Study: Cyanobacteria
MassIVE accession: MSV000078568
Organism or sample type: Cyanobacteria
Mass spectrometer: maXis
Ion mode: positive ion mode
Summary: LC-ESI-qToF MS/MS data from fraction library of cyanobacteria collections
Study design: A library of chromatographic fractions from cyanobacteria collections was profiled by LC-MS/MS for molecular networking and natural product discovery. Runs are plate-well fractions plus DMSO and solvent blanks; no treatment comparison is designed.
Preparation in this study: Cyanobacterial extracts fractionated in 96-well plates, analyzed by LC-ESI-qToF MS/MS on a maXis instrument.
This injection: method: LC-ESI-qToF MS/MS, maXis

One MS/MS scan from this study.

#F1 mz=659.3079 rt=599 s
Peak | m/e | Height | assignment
1 | 120.082 | 36 | C8H10N+
2 | 296.151 | 32 | C15H22NO5+
3 | 305.169 | 34 | C13H25N2O6+
4 | 348.319 | 36 | 
5 | 377.188 | 32 | 
6 | 402.230 | 34 | C23H32NO5+
7 | 539.208 | 36 | 
8 | 545.272 | 33 | C31H37N4O5+ loss of C5H6O3
9 | 599.261 | 100 | 
10 | 600.265 | 56 | 
11 | 601.266 | 78 | C33H37N4O7+ loss of C3H6O
12 | 610.247 | 45 | 
13 | 621.955 | 34 | 
14 | 627.256 | 51 | 
15 | 641.271 | 39 | 
16 | 642.286 | 34 | C36H40N3O8+ loss of NH3
17 | 656.420 | 36 | 
18 | 656.506 | 33 | 
Annotation: Ion formula probably C36H43N4O8+. This spectrum alone may not be enough to confirm it.
